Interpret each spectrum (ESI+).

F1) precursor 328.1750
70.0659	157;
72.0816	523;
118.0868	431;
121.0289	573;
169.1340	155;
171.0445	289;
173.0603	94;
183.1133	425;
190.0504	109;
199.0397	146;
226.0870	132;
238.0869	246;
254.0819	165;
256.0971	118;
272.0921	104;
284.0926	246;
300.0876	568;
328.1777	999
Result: Reads as calcium adduct ion (CaC10H30N3O6+). Retention 455 s.

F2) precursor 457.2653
70.0659	488 <C4H8N+>;
72.0816	126 <C4H10N+>;
86.0972	238 <C5H12N+>;
116.0711	173 <C5H10NO2+>;
128.0712	60 <C6H10NO2+>;
183.1492	29;
201.1234	39;
211.1447	29;
213.1240	999 <C10H17N2O3+>;
215.1393	44 <C10H19N2O3+>;
217.1345	141 <C13H17N2O+>;
229.1191	102 <C10H17N2O4+>;
229.1565	48 <C11H21N2O3+>;
231.0980	62 <C9H15N2O5+>;
243.1343	64 <C11H19N2O4+>;
245.1306	90;
337.0714	35;
379.0798	30
Result: C21H37N4O7+; most likely C21H36N4O7 as [M+H]+. No structure assigned. Retention 455 s.

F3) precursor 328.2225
70.0659	303 <C4H8N+>;
72.0815	903 <C4H10N+>;
118.0867	719 <C5H12NO2+>;
121.0288	999 <C7H5O2+>;
169.1340	299 <C9H17N2O+>;
171.0445	474 <C11H7O2+>;
173.0601	160 <C11H9O2+>;
183.1133	737 <C9H15N2O2+>;
190.0503	189;
199.0393	232;
210.0918	132;
226.0869	202;
238.0868	407;
254.0817	271;
256.0971	190;
272.0923	185;
284.0925	445;
300.0874	919
Result: Best ion formula, uncertain: C16H30N3O4+. Retention 455 s.

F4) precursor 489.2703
70.0659	727 <C4H8N+>;
120.0812	34;
148.0609	24;
199.1080	52 <C9H15N2O3+>;
213.1240	23;
217.1342	276 <C13H17N2O+>;
227.1030	58 <C10H15N2O4+>;
245.1129	999;
249.1602	110 <C14H21N2O2+>;
263.1395	182 <C14H19N2O3+>;
277.1552	25;
279.1345	21;
392.1822	31
Result: Best ion formula, uncertain: C25H37N4O6+. The call may need more than this one scan. Retention 455 s.
Possible structures for C25H36N4O6 [M+H]+ (probability): 0.23 CC(C)CC(N)C(=O)N1CCCC1C(=O)NC(Cc1ccc(O)cc1)C(=O)N1CCCC1C(=O)O | 0.03 CCC(C)C(N)C(=O)N1CCCC1C(=O)NC(Cc1ccc(O)cc1)C(=O)N1CCCC1C(=O)O (in silico) | 0.74 other

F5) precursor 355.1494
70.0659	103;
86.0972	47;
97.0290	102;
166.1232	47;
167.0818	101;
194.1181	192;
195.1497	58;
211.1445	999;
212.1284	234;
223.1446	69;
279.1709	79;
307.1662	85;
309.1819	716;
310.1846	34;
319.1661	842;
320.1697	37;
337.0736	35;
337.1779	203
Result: Best ion formula, uncertain: C16H23N2O7+. Another ion of the same compound would help confirm this. Retention 455 s.

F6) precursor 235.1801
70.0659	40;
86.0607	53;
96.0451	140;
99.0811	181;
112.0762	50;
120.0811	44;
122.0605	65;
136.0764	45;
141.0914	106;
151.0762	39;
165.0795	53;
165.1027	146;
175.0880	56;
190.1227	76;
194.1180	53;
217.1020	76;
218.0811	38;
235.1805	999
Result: Mass differences fit C2H7N to 190.1227. Small ions: 165.1027 C9H13N2O+, 136.0764 C8H10NO+, 122.0605 C7H8NO+, 120.0811 C8H10N+, 112.0762 C6H10NO+, 99.0811 C6H11O+, 96.0451 C5H6NO+, 86.0607 C4H8NO+, 70.0659 C4H8N+. Commonly read as 136.0764 (tyrosine immonium), 120.0811 (phenylalanine immonium), 70.0659 (proline immonium), though other structures fit. Formula candidates: C14H23N2O+ (50% of fragment height). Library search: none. Retention 454 s.

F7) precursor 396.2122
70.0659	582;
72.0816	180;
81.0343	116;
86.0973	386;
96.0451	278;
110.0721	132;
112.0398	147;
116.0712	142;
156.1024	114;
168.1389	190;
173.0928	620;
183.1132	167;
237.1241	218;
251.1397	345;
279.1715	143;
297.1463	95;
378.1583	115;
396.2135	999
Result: Small ions: 173.0928 C7H13N2O3+, 168.1389 C10H18NO+, 156.1024 C8H14NO2+, 116.0712 C5H10NO2+, 112.0398 C5H6NO2+, 110.0721 C5H8N3+, 96.0451 C5H6NO+, 86.0973 C5H12N+, 81.0343 C5H5O+, 70.0659 C4H8N+. Commonly read as 110.0721 (histidine immonium), 86.0973 (leucine or isoleucine immonium), 70.0659 (proline immonium), though other structures fit. Formula candidates: C19H30N3O6+ (91% of fragment height). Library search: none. Retention 456 s.

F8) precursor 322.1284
55.0550	65 <C4H7+>;
70.0660	153 <C4H8N+>;
72.0816	999 <C4H10N+>;
86.0971	164 <C5H12N+>;
110.0720	67;
120.0813	354 <C8H10N+>;
129.1025	83;
157.0975	166;
166.0867	383 <C9H12NO2+>;
175.1241	85;
177.1026	132;
223.1084	368;
258.1350	45;
272.0447	60;
299.0927	60;
304.1219	52;
305.1525	44;
322.1304	296 <precursor>
Result: Best ion formula, uncertain: C16H20NO6+. Retention 453 s.

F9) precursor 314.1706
70.0659	364 <C4H8N+>;
72.0815	169 <C4H10N+>;
81.0343	146 <C5H5O+>;
86.0972	999 <C5H12N+>;
116.0710	170 <C5H10NO2+>;
121.0658	111 <C8H9O+>;
132.1023	375 <C6H14NO2+>;
139.0504	122 <C6H7N2O2+>;
140.0711	191 <C7H10NO2+>;
155.0816	225 <C7H11N2O2+>;
156.0656	133 <C7H10NO3+>;
157.1340	144 <C8H17N2O+>;
182.1180	317 <C10H16NO2+>;
183.1129	119 <C9H15N2O2+>;
291.1154	141;
296.1521	500;
297.0865	121;
297.1238	248
Result: C14H24N3O5+; most likely C14H23N3O5 as [M+H]+. No structure assigned. Retention 454 s.

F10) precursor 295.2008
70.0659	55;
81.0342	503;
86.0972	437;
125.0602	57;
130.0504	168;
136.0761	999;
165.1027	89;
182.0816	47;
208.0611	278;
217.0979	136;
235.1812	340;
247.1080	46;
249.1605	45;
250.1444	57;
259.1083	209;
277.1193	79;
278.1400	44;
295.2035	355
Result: Mass differences fit C2H4O2 to 235.1812. Small ions: 165.1027 C9H13N2O+, 136.0761 C8H10NO+, 130.0504 C5H8NO3+, 125.0602 C7H9O2+, 86.0972 C5H12N+, 81.0342 C5H5O+, 70.0659 C4H8N+. Commonly read as 136.0761 (tyrosine immonium), 86.0972 (leucine or isoleucine immonium), though other structures fit. Formula candidates: C16H27N2O3+ (67% of fragment height). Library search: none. Retention 454 s.

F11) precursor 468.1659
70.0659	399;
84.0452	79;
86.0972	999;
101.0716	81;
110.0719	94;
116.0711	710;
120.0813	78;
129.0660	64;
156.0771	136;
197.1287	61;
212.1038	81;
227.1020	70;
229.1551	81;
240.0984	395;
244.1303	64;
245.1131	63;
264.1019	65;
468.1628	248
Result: Small ions: 156.0771 C6H10N3O2+, 129.0660 C5H9N2O2+, 120.0813 C8H10N+, 116.0711 C5H10NO2+, 110.0719 C5H8N3+, 101.0716 C4H9N2O+, 86.0972 C5H12N+, 84.0452 C4H6NO+, 70.0659 C4H8N+. Commonly read as 86.0972 (leucine or isoleucine immonium), 70.0659 (proline immonium), though other structures fit. Formula candidates: C26H22N5O4+ (97% of fragment height). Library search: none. Retention 454 s.

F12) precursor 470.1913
70.0659	999 <C4H8N+>;
71.0692	124;
72.0816	94 <C4H10N+>;
86.0972	178 <C5H12N+>;
116.0712	129 <C5H10NO2+>;
131.0494	134 <C9H7O+>;
179.0822	77 <C9H11N2O2+>;
197.1292	68 <C10H17N2O2+>;
200.1076	140 <C13H14NO+>;
207.0770	69 <C10H11N2O3+>;
226.1196	78 <C10H16N3O3+>;
229.1550	146 <C11H21N2O3+>;
230.1587	103;
245.1136	608 <C10H17N2O5+>;
246.1169	461 <C17H14N2+•>;
327.1936	72;
341.1507	100 <C19H21N2O4+>;
470.1947	577 <precursor>
Result: Best ion formula, uncertain: C24H28N3O7+. Another ion of the same compound would help confirm this. Retention 456 s.

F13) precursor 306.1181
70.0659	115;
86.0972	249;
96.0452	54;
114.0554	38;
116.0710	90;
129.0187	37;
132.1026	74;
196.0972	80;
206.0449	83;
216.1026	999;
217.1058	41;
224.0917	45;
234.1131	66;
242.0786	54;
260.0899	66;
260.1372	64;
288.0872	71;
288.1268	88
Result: Small ions: 132.1026 C6H14NO2+, 116.0710 C5H10NO2+, 96.0452 C5H6NO+, 86.0972 C5H12N+, 70.0659 C4H8N+. Commonly read as 86.0972 (leucine or isoleucine immonium), though other structures fit. No confident formula. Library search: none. Retention 456 s.

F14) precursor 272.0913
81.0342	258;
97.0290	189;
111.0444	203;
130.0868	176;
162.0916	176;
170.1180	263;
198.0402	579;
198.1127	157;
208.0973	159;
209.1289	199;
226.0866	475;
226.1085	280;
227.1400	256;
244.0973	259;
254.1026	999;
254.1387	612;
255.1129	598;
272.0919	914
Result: Best ion formula, uncertain: C15H14NO4+. Another ion of the same compound would help confirm this. Some main peaks are unassigned, so the spectrum may be mixed. Retention 455 s.

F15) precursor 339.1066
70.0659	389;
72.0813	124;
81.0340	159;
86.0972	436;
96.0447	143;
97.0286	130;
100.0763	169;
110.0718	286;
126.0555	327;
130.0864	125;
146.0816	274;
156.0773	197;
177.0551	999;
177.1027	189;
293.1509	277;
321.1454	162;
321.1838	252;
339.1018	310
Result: Mass differences fit C6H10O5 to 177.0551. Small ions: 156.0773 C6H10N3O2+, 146.0816 C6H12NO3+, 130.0864 C6H12NO2+, 126.0555 C6H8NO2+, 110.0718 C5H8N3+, 100.0763 C5H10NO+, 97.0286 C5H5O2+, 96.0447 C5H6NO+, 86.0972 C5H12N+, 81.0340 C5H5O+, 72.0813 C4H10N+, 70.0659 C4H8N+. Commonly read as 110.0718 (histidine immonium), 86.0972 (leucine or isoleucine immonium), 70.0659 (proline immonium), though other structures fit. No confident formula. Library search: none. Retention 454 s.

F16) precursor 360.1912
70.0659	795 <C4H8N+>;
98.0607	49 <C5H8NO+>;
116.0712	44 <C5H10NO2+>;
120.0813	38;
126.0554	100 <C6H8NO2+>;
166.0870	21;
167.1184	30;
195.1133	50 <C10H15N2O2+>;
213.1240	28;
217.1342	199 <C13H17N2O+>;
245.1294	34;
263.1395	999 <C14H19N2O3+ loss of C5H7NO>;
264.1424	25;
360.1919	200 <precursor>
Result: [M+H]+ of C19H25N3O4; a weak lead is Pro-Pro-Phe, O=C(O)C(Cc1ccccc1)NC(=O)C1CCCN1C(=O)C1CCCN1 or something close to it. Class: Polypeptides. Retention 455 s.
Possible structures for C19H25N3O4 [M+H]+ (probability): 0.35 Pro-Pro-Phe, O=C(O)C(Cc1ccccc1)NC(=O)C1CCCN1C(=O)C1CCCN1 | 0.04 Pro-Phe-Pro, O=C(NC(Cc1ccccc1)C(=O)N1CCCC1C(=O)O)C1CCCN1 | 0.61 other

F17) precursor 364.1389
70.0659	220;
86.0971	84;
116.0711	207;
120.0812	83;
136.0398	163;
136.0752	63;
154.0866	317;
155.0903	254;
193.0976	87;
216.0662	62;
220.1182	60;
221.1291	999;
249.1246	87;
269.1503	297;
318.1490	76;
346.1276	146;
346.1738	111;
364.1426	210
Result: Small ions: 154.0866 C8H12NO2+, 120.0812 C8H10N+, 116.0711 C5H10NO2+, 86.0971 C5H12N+, 70.0659 C4H8N+. Commonly read as 70.0659 (proline immonium), though other structures fit. No confident formula. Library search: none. Retention 456 s.

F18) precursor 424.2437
70.0659	999 <C4H8N+>;
71.0692	178;
72.0816	90 <C4H10N+>;
86.0971	393 <C5H12N+>;
96.0450	215 <C5H6NO+>;
116.0708	80 <C5H10NO2+>;
120.0813	160 <C8H10N+>;
152.0710	140 <C8H10NO2+>;
179.0830	85 <C9H11N2O2+>;
182.1546	244 <C11H20NO+>;
213.1236	146 <C10H17N2O3+>;
214.1280	68;
227.1034	128 <C10H15N2O4+>;
245.1120	122;
247.1447	130 <C14H19N2O2+>;
265.1550	942 <C14H21N2O3+>;
277.1917	220 <C16H25N2O2+>;
424.2437	331 <precursor>
Result: Best ion formula, uncertain: C21H34N3O6+. Retention 456 s.

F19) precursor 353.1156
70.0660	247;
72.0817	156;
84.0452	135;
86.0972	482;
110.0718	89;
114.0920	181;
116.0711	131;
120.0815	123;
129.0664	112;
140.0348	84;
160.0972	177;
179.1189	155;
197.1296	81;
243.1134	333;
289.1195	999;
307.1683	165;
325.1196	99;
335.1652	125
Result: Small ions: 160.0972 C7H14NO3+, 140.0348 C6H6NO3+, 129.0664 C5H9N2O2+, 120.0815 C8H10N+, 116.0711 C5H10NO2+, 114.0920 C6H12NO+, 110.0718 C5H8N3+, 86.0972 C5H12N+, 84.0452 C4H6NO+. Commonly read as 86.0972 (leucine or isoleucine immonium), though other structures fit. No confident formula. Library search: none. Retention 454 s.

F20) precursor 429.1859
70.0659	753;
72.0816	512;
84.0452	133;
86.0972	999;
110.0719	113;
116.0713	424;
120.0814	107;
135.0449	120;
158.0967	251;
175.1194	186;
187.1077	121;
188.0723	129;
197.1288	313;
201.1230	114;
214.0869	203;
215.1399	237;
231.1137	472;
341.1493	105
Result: Small ions: 158.0967 C11H12N+, 120.0814 C8H10N+, 116.0713 C5H10NO2+, 110.0719 C5H8N3+, 86.0972 C5H12N+, 84.0452 C4H6NO+, 72.0816 C4H10N+, 70.0659 C4H8N+. Commonly read as 86.0972 (leucine or isoleucine immonium), 70.0659 (proline immonium), though other structures fit. No confident formula. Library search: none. Retention 456 s.

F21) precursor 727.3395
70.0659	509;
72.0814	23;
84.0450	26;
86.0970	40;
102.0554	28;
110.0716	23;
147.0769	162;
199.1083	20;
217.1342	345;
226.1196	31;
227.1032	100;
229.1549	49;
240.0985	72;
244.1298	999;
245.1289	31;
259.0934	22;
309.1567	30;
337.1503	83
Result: Small ions: 147.0769 C5H11N2O3+, 70.0659 C4H8N+. Commonly read as 70.0659 (proline immonium), though other structures fit. Formula candidates: C33H51N4O14+ (98% of fragment height). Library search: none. Retention 456 s.

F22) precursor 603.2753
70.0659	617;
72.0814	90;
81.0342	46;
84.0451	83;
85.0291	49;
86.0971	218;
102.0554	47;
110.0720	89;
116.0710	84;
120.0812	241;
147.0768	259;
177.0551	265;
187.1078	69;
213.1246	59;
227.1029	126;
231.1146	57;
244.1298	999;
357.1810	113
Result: Small ions: 147.0768 C5H11N2O3+, 120.0812 C8H10N+, 116.0710 C5H10NO2+, 110.0720 C5H8N3+, 86.0971 C5H12N+, 84.0451 C4H6NO+, 72.0814 C4H10N+, 70.0659 C4H8N+. Commonly read as 120.0812 (phenylalanine immonium), 86.0971 (leucine or isoleucine immonium), 70.0659 (proline immonium), though other structures fit. No confident formula. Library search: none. Retention 455 s.

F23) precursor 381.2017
70.0659	615 <C4H8N+>;
72.0816	228 <C4H10N+>;
86.0972	288 <C5H12N+>;
96.0450	148 <C5H6NO+>;
110.0721	186;
116.0714	156 <C5H10NO2+>;
120.0813	130 <C8H10N+>;
137.0609	175 <C8H9O2+>;
153.0550	999 <C8H9O3+>;
164.1076	137 <C10H14NO+>;
177.1030	196 <C10H13N2O+>;
188.0922	331 <C8H14NO4+>;
195.1130	141 <C10H15N2O2+>;
222.1120	267;
229.1553	276 <C11H21N2O3+>;
264.1794	175;
335.1619	215 <C17H23N2O5+ loss of C2H6O>;
363.1918	173 <C19H27N2O5+ loss of H2O>
Result: Best ion formula, uncertain: C19H29N2O6+. Retention 456 s.

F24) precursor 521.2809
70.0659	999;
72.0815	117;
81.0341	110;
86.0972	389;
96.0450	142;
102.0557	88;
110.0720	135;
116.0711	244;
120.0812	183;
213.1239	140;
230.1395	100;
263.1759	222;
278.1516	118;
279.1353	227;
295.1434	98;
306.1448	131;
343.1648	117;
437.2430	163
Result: Small ions: 120.0812 C8H10N+, 116.0711 C5H10NO2+, 110.0720 C5H8N3+, 102.0557 C4H8NO2+, 96.0450 C5H6NO+, 86.0972 C5H12N+, 81.0341 C5H5O+, 72.0815 C4H10N+, 70.0659 C4H8N+. Commonly read as 120.0812 (phenylalanine immonium), 86.0972 (leucine or isoleucine immonium), 70.0659 (proline immonium), though other structures fit. Formula candidates: C22H41N4O10+ (91% of fragment height). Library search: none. Retention 456 s.

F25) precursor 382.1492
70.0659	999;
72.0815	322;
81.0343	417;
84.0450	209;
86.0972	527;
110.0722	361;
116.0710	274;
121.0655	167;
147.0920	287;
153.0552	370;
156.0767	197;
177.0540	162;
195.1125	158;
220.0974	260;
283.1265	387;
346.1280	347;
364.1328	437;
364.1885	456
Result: Mass differences fit C6H10O5 to 220.0974. Small ions: 153.0552 C8H9O3+, 147.0920 C9H11N2+, 121.0655 C8H9O+, 116.0710 C5H10NO2+, 110.0722 C5H8N3+, 86.0972 C5H12N+, 84.0450 C4H6NO+, 81.0343 C5H5O+, 72.0815 C4H10N+, 70.0659 C4H8N+. Commonly read as 110.0722 (histidine immonium), 86.0972 (leucine or isoleucine immonium), 84.0450 (glutamate or glutamine fragment), though other structures fit. No confident formula. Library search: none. Retention 455 s.

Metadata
Source given for the study: cereal vinegar sediment (food)
Instrument: Q Exactive HF-X
This injection: extract: 80% methanol; method: positive mode, HSS T3, Q Exactive HF-X; material: cereal vinegar sediment
Study: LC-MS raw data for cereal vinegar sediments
